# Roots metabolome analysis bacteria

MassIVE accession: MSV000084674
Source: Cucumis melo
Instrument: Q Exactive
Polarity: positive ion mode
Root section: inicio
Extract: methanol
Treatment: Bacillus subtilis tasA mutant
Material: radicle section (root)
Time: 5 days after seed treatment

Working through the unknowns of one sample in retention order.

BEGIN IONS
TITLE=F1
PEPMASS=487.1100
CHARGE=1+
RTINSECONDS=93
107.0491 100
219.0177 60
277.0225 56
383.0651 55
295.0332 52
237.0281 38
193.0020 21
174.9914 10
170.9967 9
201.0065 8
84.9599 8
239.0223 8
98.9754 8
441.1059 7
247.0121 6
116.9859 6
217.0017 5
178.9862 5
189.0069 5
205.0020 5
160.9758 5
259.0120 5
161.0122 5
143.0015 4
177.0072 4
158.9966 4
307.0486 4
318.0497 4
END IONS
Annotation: Ranked ion formulas (unconfirmed): C15H30NaO12P2+ 0.18; C22H23N4O5S2+ 0.12. By mass alone: 107.0491 C7H7O+.

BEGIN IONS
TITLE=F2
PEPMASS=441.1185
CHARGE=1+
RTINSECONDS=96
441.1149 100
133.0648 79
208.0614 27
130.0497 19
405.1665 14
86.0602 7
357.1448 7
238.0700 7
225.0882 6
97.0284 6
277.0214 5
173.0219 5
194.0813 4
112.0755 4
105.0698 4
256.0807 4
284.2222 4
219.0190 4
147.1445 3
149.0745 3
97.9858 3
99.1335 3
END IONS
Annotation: By mass alone: 130.0497 C5H8NO3+, 112.0755 C6H10NO+, 105.0698 C8H9+, 97.0284 C5H5O2+, 86.0602 C4H8NO+.

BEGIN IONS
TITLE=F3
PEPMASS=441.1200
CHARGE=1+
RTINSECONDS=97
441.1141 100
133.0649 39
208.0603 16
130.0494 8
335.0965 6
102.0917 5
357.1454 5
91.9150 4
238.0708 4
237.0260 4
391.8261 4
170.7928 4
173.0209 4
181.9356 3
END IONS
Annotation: Ranked ion formulas (unconfirmed): C19H22N4NaO5S+ 0.08. By mass alone: 130.0494 C5H8NO3+, 102.0917 C5H12NO+.

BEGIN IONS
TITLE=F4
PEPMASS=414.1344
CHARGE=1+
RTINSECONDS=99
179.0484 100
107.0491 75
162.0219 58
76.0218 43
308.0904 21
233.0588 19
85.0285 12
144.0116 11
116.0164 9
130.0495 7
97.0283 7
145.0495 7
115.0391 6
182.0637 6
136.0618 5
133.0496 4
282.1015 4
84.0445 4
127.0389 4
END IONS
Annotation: Tentatively S-(4-Hydroxybenzyl)glutathione, NC(CCC(=O)NC(CSCc1ccc(O)cc1)C(=O)NCC(=O)O)C(=O)O or a related isomer (C17H23N3O7S, [M+H]+). Likely class: Carboxylic acids and derivatives.
Possible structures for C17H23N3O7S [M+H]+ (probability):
- S-(4-Hydroxybenzyl)glutathione, NC(CCC(=O)NC(CSCc1ccc(O)cc1)C(=O)NCC(=O)O)C(=O)O: 17%
- NC(CCC(=O)NC(CSCc1ccccc1O)C(=O)NCC(=O)O)C(=O)O: 3%
- none of these: 80%
Peaks:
- m/z 76.0218 C2H6NS+
- m/z 84.0445 C4H6NO+
- m/z 85.0285 C4H5O2+
- m/z 97.0283 C5H5O2+
- m/z 107.0491 C7H7O+
- m/z 115.0391 C5H7O3+
- m/z 116.0164 C4H6NOS+
- m/z 127.0389 C6H7O3+
- m/z 130.0495 C5H8NO3+
- m/z 133.0496 C5H9O4+
- m/z 144.0116 C5H6NO2S+
- m/z 145.0495 C6H9O4+
- m/z 162.0219 C5H8NO3S+
- m/z 182.0637 C9H12NOS+
- m/z 282.1015 C10H20NO6S+ (C7H4N2O lost)
- m/z 308.0904 C10H18N3O6S+ (C7H6O lost)

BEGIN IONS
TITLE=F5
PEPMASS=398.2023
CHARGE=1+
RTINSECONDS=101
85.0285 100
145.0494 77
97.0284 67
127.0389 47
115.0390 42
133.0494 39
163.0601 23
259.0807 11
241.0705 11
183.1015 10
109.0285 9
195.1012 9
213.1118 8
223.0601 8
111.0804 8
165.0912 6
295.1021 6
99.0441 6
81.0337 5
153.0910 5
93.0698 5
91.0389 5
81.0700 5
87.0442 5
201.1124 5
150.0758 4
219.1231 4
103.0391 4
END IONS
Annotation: Tentatively C=C(C)CCOC1OC(COC2OCC(O)C(O)C2O)C(O)C(O)C1O or a related isomer (C16H28O10, [M+NH4]+). Likely class: Fatty Acyls.
Possible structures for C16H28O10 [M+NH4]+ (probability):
- C=C(C)CCOC1OC(COC2OCC(O)C(O)C2O)C(O)C(O)C1O: 8%
- C=C(C)CCOC1OC(COC2OC(CO)C(O)C2O)C(O)C(O)C1O: 5%
- CCC=CCOC1OC(COC2OCC(O)C(O)C2O)C(O)C(O)C1O: 5%
- none of these: 82%
Peaks:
- m/z 81.0337 C5H5O+
- m/z 81.0700 C6H9+
- m/z 85.0285 C4H5O2+
- m/z 87.0442 C4H7O2+
- m/z 91.0389 C3H7O3+
- m/z 93.0698 C7H9+
- m/z 97.0284 C5H5O2+
- m/z 99.0441 C5H7O2+
- m/z 109.0285 C6H5O2+
- m/z 111.0804 C7H11O+
- m/z 115.0390 C5H7O3+
- m/z 127.0389 C6H7O3+
- m/z 133.0494 C5H9O4+
- m/z 145.0494 C6H9O4+
- m/z 150.0758 C5H12NO4+
- m/z 153.0910 C9H13O2+
- m/z 163.0601 C6H11O5+
- m/z 165.0912 C10H13O2+
- m/z 183.1015 C10H15O3+
- m/z 195.1012 C11H15O3+
- m/z 201.1124 C10H17O4+ (C6H15NO6 lost)
- m/z 213.1118 C11H17O4+ (C5H15NO6 lost)
- m/z 219.1231 C10H19O5+ (C6H13NO5 lost)
- m/z 295.1021 C11H19O9+ (C5H13NO lost)

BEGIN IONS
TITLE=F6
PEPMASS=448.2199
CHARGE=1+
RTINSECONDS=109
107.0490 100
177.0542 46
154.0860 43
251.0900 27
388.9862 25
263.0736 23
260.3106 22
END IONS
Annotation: By mass alone: 154.0860 C8H12NO2+, 107.0490 C7H7O+.

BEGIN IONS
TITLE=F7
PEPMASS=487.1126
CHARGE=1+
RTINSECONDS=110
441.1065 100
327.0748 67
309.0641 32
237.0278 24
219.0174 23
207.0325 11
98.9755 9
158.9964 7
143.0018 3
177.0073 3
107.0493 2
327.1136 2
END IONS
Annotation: Likely metal adduct ion.

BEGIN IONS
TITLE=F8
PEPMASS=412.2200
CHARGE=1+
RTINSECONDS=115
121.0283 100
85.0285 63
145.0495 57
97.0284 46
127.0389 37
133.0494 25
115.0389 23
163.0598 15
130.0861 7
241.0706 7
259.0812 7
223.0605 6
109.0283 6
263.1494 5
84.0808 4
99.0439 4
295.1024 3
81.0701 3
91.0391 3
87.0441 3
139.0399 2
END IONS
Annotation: Tentatively 3-Hexenylvicianoside, CCC=CCCOC1OC(COC2OCC(O)C(O)C2O)C(O)C(O)C1O or a related isomer (C17H30O10, [M+NH4]+).
Peaks:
- m/z 85.0285 C4H5O2+
- m/z 97.0284 C5H5O2+
- m/z 99.0439 C5H7O2+
- m/z 109.0283 C6H5O2+
- m/z 115.0389 C5H7O3+
- m/z 121.0283 C7H5O2+
- m/z 127.0389 C6H7O3+
- m/z 133.0494 C5H9O4+
- m/z 145.0495 C6H9O4+
- m/z 163.0598 C6H11O5+
- m/z 223.0605 C11H11O5+ (C6H23NO5 lost)
- m/z 263.1494 C12H23O6+ (C5H11NO4 lost)
